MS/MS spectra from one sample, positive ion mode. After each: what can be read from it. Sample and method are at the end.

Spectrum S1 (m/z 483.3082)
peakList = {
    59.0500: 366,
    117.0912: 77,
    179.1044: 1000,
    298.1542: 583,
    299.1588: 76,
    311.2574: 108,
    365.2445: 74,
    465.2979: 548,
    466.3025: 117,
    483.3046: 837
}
Small ions: 117.0912 C6H13O2+. Ranked ion formulas (unconfirmed): C28H44NaO5+, score 0.19. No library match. RT = 49.8 min

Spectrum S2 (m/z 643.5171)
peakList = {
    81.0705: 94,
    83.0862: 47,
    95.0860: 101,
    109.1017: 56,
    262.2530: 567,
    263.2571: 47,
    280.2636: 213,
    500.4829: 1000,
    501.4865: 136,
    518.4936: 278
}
[M+H]+ of C36H71N2O5P; a weak lead is CCCCCCCCCC=CCCC=CC(O)C(COP(=O)(O)CCN)NC(=O)CCCCCCCCCCCCCCC or something close to it. Likely class: Sphingolipids. Estimated probability 0.52. RT = 49.8 min.
Fragment ions: 81.0705 C6H9+; 83.0862 C6H11+; 95.0860 C7H11+; 109.1017 C8H13+; 262.2530 C18H32N+; 280.2636 C18H34NO+; 500.4829 C34H62NO+; 518.4936 C34H64NO2+
Structure candidates for C36H71N2O5P [M+H]+, most likely first: CCCCCCCCCC=CCCC=CC(O)C(COP(=O)(O)CCN)NC(=O)CCCCCCCCCCCCCCC, p=0.38; none of these, p=0.62

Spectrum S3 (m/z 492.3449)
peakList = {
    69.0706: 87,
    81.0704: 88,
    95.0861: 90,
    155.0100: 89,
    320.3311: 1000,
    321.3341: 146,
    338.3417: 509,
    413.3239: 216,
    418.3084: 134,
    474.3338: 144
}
Probably LPE O-20:2, C25H50NO6P, as [M+H]+. Estimated probability 0.84. RT = 49.8 min.
Fragment ions: 69.0706 C5H9+; 81.0704 C6H9+; 95.0861 C7H11+; 155.0100 C3H8O5P+; 320.3311 C22H42N+; 338.3417 C22H44NO+; 418.3084 C22H45NO4P+ (loss of C3H6O2)

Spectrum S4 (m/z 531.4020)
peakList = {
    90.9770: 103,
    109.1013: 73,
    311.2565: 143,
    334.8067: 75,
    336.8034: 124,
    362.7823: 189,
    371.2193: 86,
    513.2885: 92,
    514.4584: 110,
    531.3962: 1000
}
Small ions: 109.1013 C8H13+. Formula: undetermined. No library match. RT = 49.8 min

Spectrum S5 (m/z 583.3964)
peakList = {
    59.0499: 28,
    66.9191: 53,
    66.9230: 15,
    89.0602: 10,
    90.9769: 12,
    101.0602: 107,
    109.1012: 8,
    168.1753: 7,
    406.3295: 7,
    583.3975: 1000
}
Small ions: 168.1753 C11H22N+, 109.1012 C8H13+, 101.0602 C5H9O2+, 89.0602 C4H9O2+, 59.0499 C3H7O+. Formula: undetermined. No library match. RT = 49.8 min

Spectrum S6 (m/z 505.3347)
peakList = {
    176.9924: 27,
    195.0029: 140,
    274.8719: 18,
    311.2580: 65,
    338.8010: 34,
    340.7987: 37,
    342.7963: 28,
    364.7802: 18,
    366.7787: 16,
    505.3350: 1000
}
Ion formula probably C24H50NaO9+. This ion alone may not settle the call. RT = 49.8 min

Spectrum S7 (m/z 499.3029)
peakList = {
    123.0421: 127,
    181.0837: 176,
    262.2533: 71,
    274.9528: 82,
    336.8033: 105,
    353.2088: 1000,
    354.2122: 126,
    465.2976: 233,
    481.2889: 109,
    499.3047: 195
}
Ion formula probably C28H44NaO6+. Estimated probability 0.56. RT = 49.8 min.
Fragment ions: 123.0421 C5H8NaO2+; 181.0837 C8H14NaO3+; 353.2088 C21H30NaO3+; 499.3047 C28H44NaO6+ (precursor)

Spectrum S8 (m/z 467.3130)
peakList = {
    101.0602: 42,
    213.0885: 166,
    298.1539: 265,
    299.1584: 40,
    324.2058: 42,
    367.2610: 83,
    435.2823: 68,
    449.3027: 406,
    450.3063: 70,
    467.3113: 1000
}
Precursor loses H2O to 449.3027. Small ions: 101.0602 C5H9O2+. Ranked ion formulas (unconfirmed): C28H44NaO4+, score 0.22. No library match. RT = 49.9 min

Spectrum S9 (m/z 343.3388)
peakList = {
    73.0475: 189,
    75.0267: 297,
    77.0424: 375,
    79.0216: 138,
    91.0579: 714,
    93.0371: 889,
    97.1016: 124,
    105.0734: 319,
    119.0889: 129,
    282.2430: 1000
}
Small ions: 97.1016 C7H13+. Formula: undetermined. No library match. RT = 49.9 min

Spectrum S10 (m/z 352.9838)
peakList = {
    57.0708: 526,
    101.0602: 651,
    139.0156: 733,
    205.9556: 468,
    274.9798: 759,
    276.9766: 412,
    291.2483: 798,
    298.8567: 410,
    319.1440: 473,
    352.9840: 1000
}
Small ions: 101.0602 C5H9O2+. Formula: undetermined. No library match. RT = 49.9 min

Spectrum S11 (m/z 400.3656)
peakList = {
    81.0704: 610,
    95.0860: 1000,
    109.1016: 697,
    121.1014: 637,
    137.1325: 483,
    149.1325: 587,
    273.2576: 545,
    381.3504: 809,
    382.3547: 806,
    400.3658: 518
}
Small ions: 149.1325 C11H17+, 137.1325 C10H17+, 121.1014 C9H13+, 109.1016 C8H13+, 95.0860 C7H11+, 81.0704 C6H9+. Formula: undetermined. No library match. RT = 49.9 min

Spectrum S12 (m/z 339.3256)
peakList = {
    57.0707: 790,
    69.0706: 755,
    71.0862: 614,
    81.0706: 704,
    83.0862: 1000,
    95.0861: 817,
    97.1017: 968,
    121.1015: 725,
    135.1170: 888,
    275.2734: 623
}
[M+H-H2O]+ of C22H44O3; a weak lead is 8-hydroxydocosanoic acid, CCCCCCCCCCCCCCC(O)CCCCCCC(=O)O or something close to it. Likely class: Fatty Acyls. Estimated probability 0.51. RT = 49.9 min.
Fragment ions: 57.0707 C4H9+; 69.0706 C5H9+; 71.0862 C5H11+; 81.0706 C6H9+; 83.0862 C6H11+; 95.0861 C7H11+; 97.1017 C7H13+; 121.1015 C9H13+; 135.1170 C10H15+; 275.2734 C20H35+ (loss of C2H8O2)

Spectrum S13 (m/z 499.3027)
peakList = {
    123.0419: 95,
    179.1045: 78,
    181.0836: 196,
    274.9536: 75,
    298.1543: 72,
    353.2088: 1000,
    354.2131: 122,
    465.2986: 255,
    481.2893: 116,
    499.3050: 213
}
Ion formula probably C28H44NaO6+. Estimated probability 0.56. RT = 49.9 min.
Fragment ions: 123.0419 C5H8NaO2+; 179.1045 C9H16NaO2+; 181.0836 C8H14NaO3+; 353.2088 C21H30NaO3+; 499.3050 C28H44NaO6+ (precursor)

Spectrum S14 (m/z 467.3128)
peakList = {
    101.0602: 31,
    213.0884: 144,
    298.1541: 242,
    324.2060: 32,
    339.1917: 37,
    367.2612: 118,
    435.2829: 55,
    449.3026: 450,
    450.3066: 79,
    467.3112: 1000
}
Precursor loses H2O to 449.3026. Small ions: 101.0602 C5H9O2+. Ranked ion formulas (unconfirmed): C28H44NaO4+, score 0.41. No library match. RT = 49.9 min

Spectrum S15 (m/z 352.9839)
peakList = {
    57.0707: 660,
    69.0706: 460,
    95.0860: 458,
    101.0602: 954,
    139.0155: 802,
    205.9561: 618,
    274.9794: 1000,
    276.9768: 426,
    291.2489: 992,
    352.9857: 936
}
Small ions: 101.0602 C5H9O2+, 95.0860 C7H11+, 69.0706 C5H9+. Formula: undetermined. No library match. RT = 50.0 min

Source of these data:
Source: Bathymodiolus azoricus
Mass spectrometer: Q Exactive
Preparation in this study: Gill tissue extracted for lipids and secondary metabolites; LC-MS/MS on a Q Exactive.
Sample metadata: material: gill tissue
Title: Bathymodiolus comp
Accession: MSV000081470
